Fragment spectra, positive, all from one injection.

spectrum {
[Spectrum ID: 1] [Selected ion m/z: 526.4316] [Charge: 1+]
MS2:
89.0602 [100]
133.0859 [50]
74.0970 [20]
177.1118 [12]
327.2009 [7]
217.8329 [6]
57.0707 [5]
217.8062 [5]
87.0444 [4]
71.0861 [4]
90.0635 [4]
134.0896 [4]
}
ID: Tentative composition C27H60NO8+. Class: Organooxygen compounds. Confidence 0.62. tR 745 s.
Peak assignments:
  57.0707 C4H9+
  71.0861 C5H11+
  87.0444 C4H7O2+
  327.2009 C14H31O8+
Structure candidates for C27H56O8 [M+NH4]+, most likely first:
  CCCCCCCCCCCCCOCCOCCOCCOCCOCCOCCOCCO: 24%
  CC(C)CCCCCCCCCCOCCOCCOCCOCCOCCOCCOCCO: 3%
  CCCCCCCCCCCC(C)OCCOCCOCCOCCOCCOCCOCCO (in silico): 3%
  not listed: 70%

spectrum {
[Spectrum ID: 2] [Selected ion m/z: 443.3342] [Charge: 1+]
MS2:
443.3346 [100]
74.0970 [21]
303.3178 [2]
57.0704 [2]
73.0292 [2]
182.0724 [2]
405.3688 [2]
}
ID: Tentative composition C23H48NaO6+. This scan alone may not settle the call. tR 746 s.

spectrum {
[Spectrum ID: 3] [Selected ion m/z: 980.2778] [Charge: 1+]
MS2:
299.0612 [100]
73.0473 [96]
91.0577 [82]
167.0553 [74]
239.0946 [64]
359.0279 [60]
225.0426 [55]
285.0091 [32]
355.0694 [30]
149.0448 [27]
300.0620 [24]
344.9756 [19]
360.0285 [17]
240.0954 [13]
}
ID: Likely siloxane background ion. Confidence 0.95. tR 746 s.

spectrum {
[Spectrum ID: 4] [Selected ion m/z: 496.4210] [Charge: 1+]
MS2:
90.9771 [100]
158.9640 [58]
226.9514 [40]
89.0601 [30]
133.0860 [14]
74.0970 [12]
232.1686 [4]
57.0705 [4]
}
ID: Tentative composition C26H58NO7+. Some main peaks are unassigned, so the spectrum may be mixed. tR 746 s.

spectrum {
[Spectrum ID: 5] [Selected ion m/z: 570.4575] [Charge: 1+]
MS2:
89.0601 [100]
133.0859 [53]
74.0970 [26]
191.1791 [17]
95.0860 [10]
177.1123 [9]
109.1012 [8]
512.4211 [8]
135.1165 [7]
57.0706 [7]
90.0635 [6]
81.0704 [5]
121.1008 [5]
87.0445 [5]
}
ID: Tentative composition C29H64NO9+. Class: Organooxygen compounds. This scan alone may not settle the call. Confidence 0.82. tR 747 s.
Peak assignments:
  57.0706 C4H9+
  81.0704 C6H9+
  87.0445 C4H7O2+
  89.0601 C4H9O2+
  95.0860 C7H11+
  109.1012 C8H13+
  177.1123 C8H17O4+
  191.1791 C14H23+

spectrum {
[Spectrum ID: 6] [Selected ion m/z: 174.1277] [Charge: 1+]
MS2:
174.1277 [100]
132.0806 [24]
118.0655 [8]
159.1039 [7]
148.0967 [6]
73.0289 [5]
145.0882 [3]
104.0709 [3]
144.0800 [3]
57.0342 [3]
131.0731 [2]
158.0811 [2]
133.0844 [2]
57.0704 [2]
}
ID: [M+H]+ of C12H15N, probably 2,2,4-Trimethyl-1,2-dihydroquinoline, CC1=CC(C)(C)Nc2ccccc21. Class: Quinolines and derivatives. Confidence 0.72. tR 747 s.
Peak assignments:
  57.0704 C4H9+
  118.0655 C8H8N+ loss of C4H8
  132.0806 C9H10N+ loss of C3H6
  144.0800 C10H10N+ loss of C2H6
  159.1039 C11H13N+•
  174.1277 C12H16N+ (precursor)
Structure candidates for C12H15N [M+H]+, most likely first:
  2,2,4-Trimethyl-1,2-dihydroquinoline, CC1=CC(C)(C)Nc2ccccc21: 72%
  not listed: 28%

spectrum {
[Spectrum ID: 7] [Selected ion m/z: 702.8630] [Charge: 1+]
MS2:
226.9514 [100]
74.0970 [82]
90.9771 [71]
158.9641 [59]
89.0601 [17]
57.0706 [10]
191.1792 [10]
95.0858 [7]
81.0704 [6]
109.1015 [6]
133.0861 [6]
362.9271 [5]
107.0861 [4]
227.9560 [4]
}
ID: By mass alone: 109.1015 C8H13+, 95.0858 C7H11+, 89.0601 C4H9O2+, 81.0704 C6H9+, 74.0970 C4H12N+. tR 747 s.

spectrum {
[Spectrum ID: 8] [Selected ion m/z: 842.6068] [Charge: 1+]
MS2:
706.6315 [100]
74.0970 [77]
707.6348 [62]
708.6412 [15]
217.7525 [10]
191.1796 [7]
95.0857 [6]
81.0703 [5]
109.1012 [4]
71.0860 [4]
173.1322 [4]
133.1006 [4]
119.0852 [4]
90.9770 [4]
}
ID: By mass alone: 95.0857 C7H11+, 81.0703 C6H9+, 74.0970 C4H12N+. tR 748 s.

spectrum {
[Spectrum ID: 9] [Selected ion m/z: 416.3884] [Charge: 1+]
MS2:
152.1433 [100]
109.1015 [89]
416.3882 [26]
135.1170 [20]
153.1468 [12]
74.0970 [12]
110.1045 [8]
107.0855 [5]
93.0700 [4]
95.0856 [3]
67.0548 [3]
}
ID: Tentative composition C28H50NO+. Confidence 0.83. tR 748 s.
Peak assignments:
  74.0970 C4H12N+
  93.0700 C7H9+
  107.0855 C8H11+
  109.1015 C8H13+
  152.1433 C10H18N+
  416.3882 C28H50NO+ (precursor)

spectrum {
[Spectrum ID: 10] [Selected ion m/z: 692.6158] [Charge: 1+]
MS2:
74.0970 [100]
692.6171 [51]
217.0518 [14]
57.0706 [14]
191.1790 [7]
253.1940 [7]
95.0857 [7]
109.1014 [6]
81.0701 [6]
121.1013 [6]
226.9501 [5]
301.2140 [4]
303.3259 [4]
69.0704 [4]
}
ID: Probably Cer 41:0;O4, C41H83NO5, as [M+Na]+. This ion alone may not settle the call. Confidence 0.82. tR 749 s.
Peak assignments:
  57.0706 C4H9+
  74.0970 C4H12N+
  81.0701 C6H9+
  95.0857 C7H11+
  109.1014 C8H13+
  191.1790 C14H23+
  692.6171 C41H83NNaO5+ (precursor)

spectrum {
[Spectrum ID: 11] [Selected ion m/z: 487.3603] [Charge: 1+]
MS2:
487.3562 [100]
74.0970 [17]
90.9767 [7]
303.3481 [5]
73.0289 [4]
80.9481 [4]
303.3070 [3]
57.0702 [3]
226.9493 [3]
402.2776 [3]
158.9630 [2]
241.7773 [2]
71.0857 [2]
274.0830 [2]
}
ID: By mass alone: 74.0970 C4H12N+, 73.0289 C3H5O2+, 71.0857 C5H11+, 57.0702 C4H9+. tR 750 s.

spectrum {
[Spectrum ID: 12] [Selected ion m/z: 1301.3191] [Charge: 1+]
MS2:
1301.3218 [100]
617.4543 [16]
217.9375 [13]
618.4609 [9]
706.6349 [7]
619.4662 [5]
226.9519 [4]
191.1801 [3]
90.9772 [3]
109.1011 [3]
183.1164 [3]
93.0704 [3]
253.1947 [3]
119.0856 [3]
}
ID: By mass alone: 119.0856 C9H11+, 109.1011 C8H13+, 93.0704 C7H9+. tR 750 s.

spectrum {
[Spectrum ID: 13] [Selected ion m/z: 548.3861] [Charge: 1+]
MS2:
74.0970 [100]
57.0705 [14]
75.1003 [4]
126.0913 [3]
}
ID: By mass alone: 74.0970 C4H12N+. Candidate ion formulas, none certain: C32H55NO4P+ (score 0.19, explains 64%). tR 751 s.

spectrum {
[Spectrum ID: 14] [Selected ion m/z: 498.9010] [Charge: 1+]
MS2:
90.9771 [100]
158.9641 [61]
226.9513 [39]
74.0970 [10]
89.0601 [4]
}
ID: Probably not a sample metabolite as such: salt cluster ion, C7H3O10F6Na6+. Confidence 0.96. tR 751 s.

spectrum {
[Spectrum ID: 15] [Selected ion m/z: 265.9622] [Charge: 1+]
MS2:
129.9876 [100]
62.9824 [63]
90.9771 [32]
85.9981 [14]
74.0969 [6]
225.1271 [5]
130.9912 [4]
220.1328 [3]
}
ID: Likely inorganic or metal-containing ion. Confidence 0.80. tR 751 s.

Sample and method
Source given for the study: environmental samples
Acquired on: Q Exactive HF
Preparation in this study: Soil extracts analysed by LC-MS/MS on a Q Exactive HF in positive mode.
Setting: forest
Material: forest soil
Method: positive mode LC-MS/MS, Q Exactive HF
Project: Tuebingen Forest Soil Meta-Metabolome
Keywords: Soil, Meta-Metabolome
Repository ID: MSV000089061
